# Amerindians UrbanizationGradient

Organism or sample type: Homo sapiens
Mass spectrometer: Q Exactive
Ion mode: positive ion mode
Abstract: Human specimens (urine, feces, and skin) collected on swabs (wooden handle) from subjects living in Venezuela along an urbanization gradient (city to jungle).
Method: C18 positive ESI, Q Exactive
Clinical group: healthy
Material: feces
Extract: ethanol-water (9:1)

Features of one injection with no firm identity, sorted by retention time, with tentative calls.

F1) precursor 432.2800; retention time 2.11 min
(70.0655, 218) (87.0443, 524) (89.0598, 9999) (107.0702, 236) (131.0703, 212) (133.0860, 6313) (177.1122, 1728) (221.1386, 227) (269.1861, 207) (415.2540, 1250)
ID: Likely Nonaethylene glycol, OCCOCCOCCOCCOCCOCCOCCOCCOCCO (C18H38O10, [M+NH4]+). Class: Organooxygen compounds. Confidence 0.88.
Peak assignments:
- 87.0443 = C4H7O2+
- 89.0598 = C4H9O2+ (piece *CCOCCO)
- 177.1122 = C8H17O4+ (piece *CCOCCOCCOCCO)
- 415.2540 = C18H39O10+ loss of NH3
Possible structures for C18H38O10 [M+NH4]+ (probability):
- 0.88 Nonaethylene glycol, OCCOCCOCCOCCOCCOCCOCCOCCOCCO
- 0.12 other

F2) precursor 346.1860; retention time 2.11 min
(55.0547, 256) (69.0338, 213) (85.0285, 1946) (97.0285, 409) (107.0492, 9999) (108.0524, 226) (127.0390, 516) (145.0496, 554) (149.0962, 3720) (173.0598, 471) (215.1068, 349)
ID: [M+NH4]+ of C16H24O7; probably Rhododendrin, CC(CCc1ccc(O)cc1)OC1OC(CO)C(O)C(O)C1O or a near isomer. Class: Fatty Acyls. Confidence 0.70.
Peak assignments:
- 85.0285 = C4H5O2+
- 97.0285 = C5H5O2+
- 107.0492 = C7H7O+
- 127.0390 = C6H7O3+
- 145.0496 = C6H9O4+
- 149.0962 = C10H13O+ loss of C6H15NO6
- 173.0598 = C11H9O2+ loss of C5H19NO5
Possible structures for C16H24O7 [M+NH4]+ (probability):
- 0.70 Rhododendrin, CC(CCc1ccc(O)cc1)OC1OC(CO)C(O)C(O)C1O
- 0.06 CC(O)CCc1ccc(OC2OC(CO)C(O)C(O)C2O)cc1
- 0.24 other

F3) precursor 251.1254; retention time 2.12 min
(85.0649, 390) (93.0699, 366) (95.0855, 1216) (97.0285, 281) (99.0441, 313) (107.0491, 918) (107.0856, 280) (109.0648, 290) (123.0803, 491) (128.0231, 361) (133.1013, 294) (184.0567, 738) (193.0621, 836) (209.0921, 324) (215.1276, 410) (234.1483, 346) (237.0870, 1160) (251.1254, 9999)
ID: Best ion formula, uncertain: C12H20NaO4+. Confidence 0.55.
Peak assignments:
- 85.0649 = C5H9O+ loss of C7H11NaO3
- 93.0699 = C7H9+ loss of C5H11NaO4
- 95.0855 = C7H11+ loss of C5H9NaO4
- 97.0285 = C5H5O2+ loss of C7H15NaO2
- 99.0441 = C5H7O2+ loss of C7H13NaO2
- 107.0491 = C7H7O+ loss of C5H13NaO3
- 107.0856 = C8H11+ loss of C4H9NaO4
- 109.0648 = C7H9O+ loss of C5H11NaO3
- 215.1276 = C11H19O4+ loss of CHNa
- 251.1254 = precursor
Possible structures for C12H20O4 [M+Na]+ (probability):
- 0.05 3-methoxycarbonyl-2-methylidenenonanoic acid, C=C(C(=O)O)C(CCCCCC)C(=O)OC
- 0.04 3-methoxycarbonyl-2-methylnon-4-enoic acid, CCCCC=CC(C(=O)OC)C(C)C(=O)O
- 0.03 2-(1-methoxy-1-oxopropan-2-yl)oct-2-enoic acid, CCCCCC=C(C(=O)O)C(C)C(=O)OC
- 0.88 other

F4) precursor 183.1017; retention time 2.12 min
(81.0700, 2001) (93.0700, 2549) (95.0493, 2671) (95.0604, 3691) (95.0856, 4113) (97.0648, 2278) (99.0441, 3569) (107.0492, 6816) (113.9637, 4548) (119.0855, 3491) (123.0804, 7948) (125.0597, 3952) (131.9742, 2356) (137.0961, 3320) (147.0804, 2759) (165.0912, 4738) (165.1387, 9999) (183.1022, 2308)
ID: Ion C10H15O3+, likely [M+H]+ of C10H14O3; structure open. Confidence 0.77.
Peak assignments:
- 81.0700 = C6H9+ loss of C4H6O3
- 93.0700 = C7H9+ loss of C3H6O3
- 95.0493 = C6H7O+ loss of C4H8O2
- 95.0856 = C7H11+ loss of C3H4O3
- 97.0648 = C6H9O+ loss of C4H6O2
- 99.0441 = C5H7O2+ loss of C5H8O
- 107.0492 = C7H7O+ loss of C3H8O2
- 119.0855 = C9H11+ loss of CH2O2 + H2O
- 125.0597 = C7H9O2+ loss of C3H6O
- 137.0961 = C9H13O+ loss of CH2O2
- 147.0804 = C10H11O+ loss of 2 H2O
- 165.0912 = C10H13O2+ loss of H2O
- 183.1022 = precursor
Possible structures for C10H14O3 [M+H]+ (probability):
- 0.15 Ramulosin, CC1CC2CCCC(O)=C2C(=O)O1
- 0.05 1,3-dimethyl-2,5-dioxatricyclo[4.3.1.03,7]decan-4-one, CC12CCC3C(C1)OC(=O)C3(C)O2
- 0.04 5-oxo-1,2-campholide, CC12CC(=O)C(CC(=O)O1)C2(C)C
- 0.76 other

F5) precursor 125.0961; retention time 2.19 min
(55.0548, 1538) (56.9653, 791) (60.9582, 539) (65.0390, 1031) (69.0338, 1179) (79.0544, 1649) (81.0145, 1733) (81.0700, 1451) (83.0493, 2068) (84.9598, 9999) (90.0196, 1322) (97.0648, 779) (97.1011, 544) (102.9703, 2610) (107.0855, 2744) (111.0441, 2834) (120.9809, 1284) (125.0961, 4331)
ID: Best ion formula, uncertain: C8H13O+. Possibly formed in the source. Much of the strong signal is not assigned to this ion.

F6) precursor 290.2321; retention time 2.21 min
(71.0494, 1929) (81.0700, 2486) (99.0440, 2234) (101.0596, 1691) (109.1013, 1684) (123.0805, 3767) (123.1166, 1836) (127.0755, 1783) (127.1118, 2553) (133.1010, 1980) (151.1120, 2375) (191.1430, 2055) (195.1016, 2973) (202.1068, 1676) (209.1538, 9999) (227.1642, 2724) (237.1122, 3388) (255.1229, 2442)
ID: Best ion formula, uncertain: C15H32NO4+. Confidence 0.61.
Peak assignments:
- 71.0494 = C4H7O+
- 81.0700 = C6H9+
- 99.0440 = C5H7O2+ loss of C10H25NO2
- 101.0596 = C5H9O2+ loss of C10H23NO2
- 109.1013 = C8H13+ loss of C7H19NO4
- 123.1166 = C9H15+ loss of C6H17NO4
- 127.0755 = C7H11O2+ loss of C8H21NO2
- 127.1118 = C8H15O+ loss of C7H17NO3
- 151.1120 = C10H15O+ loss of C5H17NO3
- 191.1430 = C13H19O+ loss of C2H13NO3
- 209.1538 = C13H21O2+ loss of C2H11NO2
- 227.1642 = C13H23O3+ loss of C2H9NO

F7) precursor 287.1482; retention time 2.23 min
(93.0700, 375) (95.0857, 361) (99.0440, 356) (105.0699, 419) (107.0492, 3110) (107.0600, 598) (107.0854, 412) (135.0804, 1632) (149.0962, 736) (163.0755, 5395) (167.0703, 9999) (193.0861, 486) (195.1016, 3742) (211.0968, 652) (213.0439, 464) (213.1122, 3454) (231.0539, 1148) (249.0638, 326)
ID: Ion C14H23O6+, likely [M+H]+ of C14H22O6; structure open. Confidence 0.84.
Peak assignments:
- 105.0699 = C8H9+ loss of C6H14O6
- 107.0492 = C7H7O+ loss of C7H16O5
- 107.0854 = C8H11+ loss of C6H12O6
- 135.0804 = C9H11O+ loss of C5H12O5
- 149.0962 = C10H13O+ loss of C4H10O5
- 167.0703 = C9H11O3+ loss of C5H12O3
- 193.0861 = C11H13O3+ loss of C3H10O3
- 195.1016 = C11H15O3+ loss of C3H8O3
- 211.0968 = C11H15O4+ loss of C3H8O2
- 213.1122 = C11H17O4+ loss of C3H6O2
Possible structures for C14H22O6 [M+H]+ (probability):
- 0.13 COc1cc(CCCO)cc(OC)c1OC(CO)CO
- 0.87 other

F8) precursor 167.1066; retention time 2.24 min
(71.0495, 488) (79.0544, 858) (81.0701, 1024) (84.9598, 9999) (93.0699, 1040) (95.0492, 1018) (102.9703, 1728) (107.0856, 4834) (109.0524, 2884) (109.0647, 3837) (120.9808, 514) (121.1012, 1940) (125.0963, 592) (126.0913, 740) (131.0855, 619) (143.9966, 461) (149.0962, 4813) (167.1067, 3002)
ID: Composition C10H15O2+; not identified further. Confidence 1.00.
Peak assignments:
- 71.0495 = C4H7O+ loss of C6H8O
- 79.0544 = C6H7+ loss of C4H8O2
- 81.0701 = C6H9+ loss of C4H6O2
- 93.0699 = C7H9+ loss of C3H6O2
- 95.0492 = C6H7O+ loss of C4H8O
- 107.0856 = C8H11+ loss of C2H4O2
- 109.0647 = C7H9O+ loss of C3H6O
- 131.0855 = C10H11+ loss of 2 H2O
- 149.0962 = C10H13O+ loss of H2O
- 167.1067 = precursor

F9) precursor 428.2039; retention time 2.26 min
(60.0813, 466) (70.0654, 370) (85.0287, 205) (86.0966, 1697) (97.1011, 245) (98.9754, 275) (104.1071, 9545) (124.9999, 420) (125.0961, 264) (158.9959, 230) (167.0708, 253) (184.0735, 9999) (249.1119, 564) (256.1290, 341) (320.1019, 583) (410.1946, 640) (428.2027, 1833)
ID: Likely the lipid LPC 9:1;O2 (C17H34NO9P, [M+H]+). Confidence 0.77.
Peak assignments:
- 60.0813 = C3H10N+
- 86.0966 = C5H12N+
- 104.1071 = C5H14NO+
- 124.9999 = C2H6O4P+
- 184.0735 = C5H15NO4P+
- 249.1119 = C14H17O4+ loss of C3H18NO5P
- 410.1946 = C17H33NO8P+ loss of H2O
- 428.2027 = precursor

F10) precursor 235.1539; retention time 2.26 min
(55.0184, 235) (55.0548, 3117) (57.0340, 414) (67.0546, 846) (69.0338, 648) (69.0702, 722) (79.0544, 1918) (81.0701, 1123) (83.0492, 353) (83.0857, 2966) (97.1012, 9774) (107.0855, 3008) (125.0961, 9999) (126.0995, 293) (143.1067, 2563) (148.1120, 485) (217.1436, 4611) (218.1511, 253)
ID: Tentatively the lipid MG 8:0;O (C11H22O5, [M+H]+). Confidence 0.77.
Peak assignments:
- 55.0548 = C4H7+ loss of C7H16O5
- 57.0340 = C3H5O+ loss of C8H18O4
- 67.0546 = C5H7+ loss of C6H16O5
- 69.0338 = C4H5O+ loss of C7H18O4
- 69.0702 = C5H9+ loss of C6H14O5
- 79.0544 = C6H7+ loss of C5H16O5
- 81.0701 = C6H9+ loss of C5H14O5
- 83.0857 = C6H11+ loss of C5H12O5
- 97.1012 = C7H13+ loss of C4H10O5
- 107.0855 = C8H11+ loss of C3H12O5
- 143.1067 = C8H15O2+ loss of C3H8O3
- 217.1436 = C11H21O4+ loss of H2O

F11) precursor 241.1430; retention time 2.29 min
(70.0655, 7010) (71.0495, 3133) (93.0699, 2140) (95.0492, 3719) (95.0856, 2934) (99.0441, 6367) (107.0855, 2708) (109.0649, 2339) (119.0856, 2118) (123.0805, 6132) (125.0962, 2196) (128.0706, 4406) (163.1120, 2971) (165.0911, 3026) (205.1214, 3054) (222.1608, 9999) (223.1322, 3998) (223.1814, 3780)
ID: Mass differences fit H2O to 223.1322, 2 H2O to 205.1214, C6H10O4 to 95.0856. Fragments with one fitting formula: 119.0856 C9H11+, 107.0855 C8H11+, 95.0856 C7H11+, 93.0699 C7H9+, 71.0495 C4H7O+, 70.0655 C4H8N+. Often a marker: 70.0655 (proline immonium); isomers are possible.

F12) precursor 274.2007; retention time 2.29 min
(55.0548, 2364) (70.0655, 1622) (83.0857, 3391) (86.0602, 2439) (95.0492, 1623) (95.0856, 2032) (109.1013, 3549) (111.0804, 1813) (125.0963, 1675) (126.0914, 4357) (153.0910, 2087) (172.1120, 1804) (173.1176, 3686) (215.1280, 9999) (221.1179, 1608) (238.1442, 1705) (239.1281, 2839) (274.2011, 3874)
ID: Best ion formula, uncertain: C14H28NO4+. Confidence 0.57.
Peak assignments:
- 55.0548 = C4H7+
- 70.0655 = C4H8N+
- 83.0857 = C6H11+ loss of C8H17NO4
- 86.0602 = C4H8NO+ loss of C10H20O3
- 95.0492 = C6H7O+ loss of C8H21NO3
- 95.0856 = C7H11+ loss of C7H17NO4
- 109.1013 = C8H13+ loss of C6H15NO4
- 111.0804 = C7H11O+ loss of C7H17NO3
- 126.0914 = C7H12NO+ loss of C7H16O3
- 172.1120 = C12H14N+ loss of C2H14O4
- 173.1176 = C9H17O3+ loss of C5H11NO
- 215.1280 = C11H19O4+ loss of C3H9N
- 274.2011 = precursor

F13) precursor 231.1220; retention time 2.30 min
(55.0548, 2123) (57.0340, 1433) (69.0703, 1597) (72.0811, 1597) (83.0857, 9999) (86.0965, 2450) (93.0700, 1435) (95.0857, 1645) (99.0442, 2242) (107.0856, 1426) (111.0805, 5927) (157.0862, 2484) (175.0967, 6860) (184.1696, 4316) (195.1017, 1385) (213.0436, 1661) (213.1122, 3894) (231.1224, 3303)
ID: Mass differences fit H2O to 213.1122, 2 H2O to 195.1017, C6H10O5 to 69.0703. Fragments with one fitting formula: 107.0856 C8H11+, 95.0857 C7H11+, 93.0700 C7H9+, 86.0965 C5H12N+, 83.0857 C6H11+, 72.0811 C4H10N+, 69.0703 C5H9+, 57.0340 C3H5O+, 55.0548 C4H7+. Often a marker: 86.0965 (leucine or isoleucine immonium); isomers are possible.

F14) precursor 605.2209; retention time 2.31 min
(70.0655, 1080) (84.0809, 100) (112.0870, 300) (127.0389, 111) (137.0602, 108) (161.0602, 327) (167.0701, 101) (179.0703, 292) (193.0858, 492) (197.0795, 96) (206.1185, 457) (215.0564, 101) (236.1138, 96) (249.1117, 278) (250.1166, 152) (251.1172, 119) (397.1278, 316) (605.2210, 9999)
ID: Fragments with one fitting formula: 84.0809 C5H10N+, 70.0655 C4H8N+. Often a marker: 70.0655 (proline immonium); isomers are possible.

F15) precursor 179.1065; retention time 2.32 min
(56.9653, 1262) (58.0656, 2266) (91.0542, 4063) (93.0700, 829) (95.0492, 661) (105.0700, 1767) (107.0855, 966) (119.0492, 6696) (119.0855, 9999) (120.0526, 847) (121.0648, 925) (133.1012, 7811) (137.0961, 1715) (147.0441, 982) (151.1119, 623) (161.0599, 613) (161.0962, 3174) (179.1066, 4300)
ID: Ion C11H15O2+, likely [M+H]+ of C11H14O2; structure open. Confidence 0.73.
Peak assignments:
- 91.0542 = C7H7+ loss of C4H8O2
- 93.0700 = C7H9+ loss of C4H6O2
- 95.0492 = C6H7O+ loss of C5H8O
- 105.0700 = C8H9+ loss of C3H6O2
- 107.0855 = C8H11+ loss of C3H4O2
- 119.0492 = C8H7O+ loss of C3H8O
- 119.0855 = C9H11+ loss of C2H4O2
- 121.0648 = C8H9O+ loss of C3H6O
- 137.0961 = C9H13O+ loss of C2H2O
- 151.1119 = C10H15O+ loss of CO
- 161.0962 = C11H13O+ loss of H2O
- 179.1066 = precursor
Possible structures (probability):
- 0.19 Loliolide, CC1(C)CC(O)CC2(C)OC(=O)C=C12 as [M+H-H2O]+
- 0.04 4a,7-dimethyl-6,8a-dihydro-5H-chromen-2-one, CC1=CC2OC(=O)C=CC2(C)CC1 as [M+H]+
- 0.77 other
